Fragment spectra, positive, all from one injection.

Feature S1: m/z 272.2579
strong: 272.258 [precursor], 212.237 [C14H30N+ (C2H4O2 lost)], 255.230. weak: 87.045 [C4H7O2+], 149.022, 223.095, 212.156, 254.224, 175.149, 57.073, 236.251, 137.128, 177.049, 55.060, 163.151, 193.181, 85.104, 183.115.
Call: C16H34NO2+; most likely C16H33NO2 as [M+H]+. No structure assigned. Confidence 0.81. It comes off at 1.2 min.

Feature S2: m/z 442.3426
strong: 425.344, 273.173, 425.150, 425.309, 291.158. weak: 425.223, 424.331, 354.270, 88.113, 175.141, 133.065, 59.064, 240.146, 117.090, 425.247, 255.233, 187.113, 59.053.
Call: Mass differences fit H2O to 424.331. Small ions: 88.113 C5H14N+. No formula scored well. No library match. It comes off at 1.2 min.

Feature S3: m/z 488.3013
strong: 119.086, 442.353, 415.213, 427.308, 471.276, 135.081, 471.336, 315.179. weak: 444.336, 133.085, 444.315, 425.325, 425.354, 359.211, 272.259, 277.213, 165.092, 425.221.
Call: Mass differences fit NH3 to 471.276. Small ions: 135.081 C9H11O+, 119.086 C9H11+. No formula scored well. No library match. It comes off at 1.2 min.

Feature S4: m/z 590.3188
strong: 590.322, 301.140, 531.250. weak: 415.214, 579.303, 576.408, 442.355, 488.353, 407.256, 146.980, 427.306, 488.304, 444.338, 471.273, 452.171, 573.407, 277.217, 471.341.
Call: Best ion formula, uncertain: C30H50NNaO7P+. A better scan would help confirm this. It comes off at 1.2 min.

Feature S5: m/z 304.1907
strong: 135.081 [C9H11O+]. weak: 287.168, 193.119, 113.060 [C6H9O2+], 107.050 [C7H7O+], 121.103, 125.001, 53.044, 57.039, 127.083.
Call: Best ion formula, uncertain: C18H26NO3+. Confidence 0.59. It comes off at 1.2 min.
Ranked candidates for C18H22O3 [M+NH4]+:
  4-[2-[4-(2-hydroxypropoxy)phenyl]propan-2-yl]phenol, CC(O)COc1ccc(C(C)(C)c2ccc(O)cc2)cc1, p=18%
  something else, p=82%

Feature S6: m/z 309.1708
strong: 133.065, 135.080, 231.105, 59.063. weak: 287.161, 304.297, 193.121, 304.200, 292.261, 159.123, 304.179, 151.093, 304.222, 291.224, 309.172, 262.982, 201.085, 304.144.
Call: Formula candidates: C18H21N4O+ (36% of fragment height). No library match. It comes off at 1.2 min.

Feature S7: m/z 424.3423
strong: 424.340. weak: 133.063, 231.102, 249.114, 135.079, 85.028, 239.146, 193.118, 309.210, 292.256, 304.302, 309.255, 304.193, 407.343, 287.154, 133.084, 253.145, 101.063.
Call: Best ion formula, uncertain: C25H46NO4+. It comes off at 1.2 min.

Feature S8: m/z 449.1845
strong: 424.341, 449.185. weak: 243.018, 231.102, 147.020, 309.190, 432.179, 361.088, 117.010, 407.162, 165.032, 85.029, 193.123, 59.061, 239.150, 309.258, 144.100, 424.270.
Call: Best ion formula, uncertain: C27H30O4P+. May be an in-source fragment. It comes off at 1.2 min.

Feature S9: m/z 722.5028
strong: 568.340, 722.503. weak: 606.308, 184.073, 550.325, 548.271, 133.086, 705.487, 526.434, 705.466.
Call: Composition C37H72NO12+; not identified further. A better scan would help confirm this. Much of the strong signal is not assigned to this ion. It comes off at 1.3 min.

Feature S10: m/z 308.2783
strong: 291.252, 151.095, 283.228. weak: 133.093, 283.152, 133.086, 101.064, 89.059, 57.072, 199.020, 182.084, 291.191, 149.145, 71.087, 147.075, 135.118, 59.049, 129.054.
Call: Mass differences fit NH3 to 291.252. Small ions: 59.049 C3H7O+. No formula scored well. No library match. It comes off at 1.3 min.

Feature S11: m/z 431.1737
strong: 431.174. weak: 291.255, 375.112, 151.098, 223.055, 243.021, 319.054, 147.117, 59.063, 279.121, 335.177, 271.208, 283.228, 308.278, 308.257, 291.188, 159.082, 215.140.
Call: Mass differences fit C4H8 to 375.112. Small ions: 147.117 C11H15+. No formula scored well. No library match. It comes off at 1.3 min.

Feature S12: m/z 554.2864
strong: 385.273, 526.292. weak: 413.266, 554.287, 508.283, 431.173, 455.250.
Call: Mass differences fit CO to 526.292, C2H8NO4P to 413.266. Formula candidates: C26H46NNaO8P+ (88% of fragment height). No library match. It comes off at 1.3 min.

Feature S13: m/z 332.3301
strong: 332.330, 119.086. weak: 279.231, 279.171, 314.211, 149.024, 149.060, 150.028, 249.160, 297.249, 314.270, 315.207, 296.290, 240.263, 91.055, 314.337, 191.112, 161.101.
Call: Best ion formula, uncertain: C23H42N+. A better scan would help confirm this. It comes off at 1.3 min.

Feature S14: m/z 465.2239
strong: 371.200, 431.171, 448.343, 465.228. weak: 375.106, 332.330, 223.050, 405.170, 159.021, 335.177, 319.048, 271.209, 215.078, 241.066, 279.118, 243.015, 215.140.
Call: Best ion formula, uncertain: C26H34NaO6+. Another ion of the same compound would help confirm this. Much of the strong signal is not assigned to this ion. It comes off at 1.3 min.

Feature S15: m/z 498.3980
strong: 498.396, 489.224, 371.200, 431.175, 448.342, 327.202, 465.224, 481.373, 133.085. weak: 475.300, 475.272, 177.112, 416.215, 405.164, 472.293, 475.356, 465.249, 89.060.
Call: Mass differences fit NH3 to 481.373. Small ions: 89.060 C4H9O2+. No formula scored well. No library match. It comes off at 1.3 min.

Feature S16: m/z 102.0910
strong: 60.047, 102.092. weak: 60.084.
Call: Best ion formula, uncertain: C5H12NO+. Much of the strong signal is not assigned to this ion. It comes off at 1.4 min.

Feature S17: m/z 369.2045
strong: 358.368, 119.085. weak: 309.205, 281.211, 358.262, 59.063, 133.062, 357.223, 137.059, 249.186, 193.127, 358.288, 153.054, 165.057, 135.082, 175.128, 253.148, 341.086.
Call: Best ion formula, uncertain: C23H29O4+. A better scan would help confirm this. It comes off at 1.4 min.

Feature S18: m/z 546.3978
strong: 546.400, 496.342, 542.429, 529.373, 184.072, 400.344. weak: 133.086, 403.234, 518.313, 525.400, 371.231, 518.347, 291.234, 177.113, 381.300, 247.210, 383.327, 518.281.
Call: Mass differences fit NH3 to 529.373. Small ions: 133.086 C6H13O3+. Often a marker: 133.086 (polyethylene glycol unit); isomers are possible. No formula scored well. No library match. It comes off at 1.4 min.

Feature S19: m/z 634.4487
strong: 634.451 [precursor], 590.425 [C31H60NO9+ (C2H4O lost)], 605.315. weak: 546.398, 617.425 [C33H61O10+ (NH3 lost)], 573.402 [C31H57O9+ (C2H7NO lost)], 291.232 [C19H31O2+], 605.416, 529.374 [C29H53O8+], 133.086 [C6H13O3+], 546.362 [C28H52NO9+ (C5H12O lost)], 496.335, 542.418, 247.204, 177.111, 400.341 [C23H46NO4+], 335.260 [C21H35O3+], 447.270.
Call: Best ion formula, uncertain: C33H64NO10+. A better scan would help confirm this. Confidence 0.79. It comes off at 1.4 min.

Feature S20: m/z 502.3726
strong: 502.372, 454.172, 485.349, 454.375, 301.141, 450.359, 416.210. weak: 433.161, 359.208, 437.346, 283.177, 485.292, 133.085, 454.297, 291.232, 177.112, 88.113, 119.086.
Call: Mass differences fit NH3 to 485.349. Small ions: 119.086 C9H11+. No formula scored well. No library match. It comes off at 1.4 min.

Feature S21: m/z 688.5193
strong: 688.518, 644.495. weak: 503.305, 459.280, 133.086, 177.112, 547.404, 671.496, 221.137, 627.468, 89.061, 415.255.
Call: Best ion formula, uncertain: C34H74NO12+. A better scan would help confirm this. It comes off at 1.4 min.

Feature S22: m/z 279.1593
strong: 149.023 [C8H5O3+]. weak: 205.086 [C12H13O3+ (C4H10O lost)], 279.160 [precursor], 121.029 [C7H5O2+].
Call: [M+H]+ of C16H22O4; a weak lead is Dibutyl phthalate, CCCCOC(=O)c1ccccc1C(=O)OCCCC or something close to it. Confidence 0.52. It comes off at 1.5 min.
Ranked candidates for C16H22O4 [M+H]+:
  Dibutyl phthalate, CCCCOC(=O)c1ccccc1C(=O)OCCCC, p=41%
  Butyl isobutyl phthalate, CCCCOC(=O)c1ccccc1C(=O)OCC(C)C, p=9%
  Octyl hydrogen phthalate, CCCCCCCCOC(=O)c1ccccc1C(=O)O, p=9%
  Diisobutyl phthalate, CC(C)COC(=O)c1ccccc1C(=O)OCC(C)C, p=8%
  something else, p=33%

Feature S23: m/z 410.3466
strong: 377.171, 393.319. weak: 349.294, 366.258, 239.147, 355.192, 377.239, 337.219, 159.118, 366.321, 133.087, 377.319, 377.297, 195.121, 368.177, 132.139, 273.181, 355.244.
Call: Best ion formula, uncertain: C21H48NO6+. A better scan would help confirm this. Much of the strong signal is not assigned to this ion. It comes off at 1.5 min.

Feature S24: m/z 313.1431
strong: 149.024 [C8H5O3+], 91.056, 133.065 [C9H9O+]. weak: 189.129, 205.085, 313.144 [precursor], 253.198, 65.040, 137.067, 59.064.
Call: [M+H]+ of C19H20O4; a weak lead is Benzyl butyl phthalate, CCCCOC(=O)c1ccccc1C(=O)OCc1ccccc1 or something close to it. A better scan would help confirm this. Confidence 0.62. It comes off at 1.5 min.
Ranked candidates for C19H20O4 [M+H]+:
  Benzyl butyl phthalate, CCCCOC(=O)c1ccccc1C(=O)OCc1ccccc1, p=42%
  something else, p=58%

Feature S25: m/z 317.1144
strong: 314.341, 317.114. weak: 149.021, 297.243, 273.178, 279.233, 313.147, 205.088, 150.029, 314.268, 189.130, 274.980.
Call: Best ion formula, uncertain: C16H22KO4+. A better scan would help confirm this. Much of the strong signal is not assigned to this ion. It comes off at 1.5 min.

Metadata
Organism: Mus musculus
Material: retinal tissue
Time: 1 year old
Sex: male
Method: QTOF positive mode
Data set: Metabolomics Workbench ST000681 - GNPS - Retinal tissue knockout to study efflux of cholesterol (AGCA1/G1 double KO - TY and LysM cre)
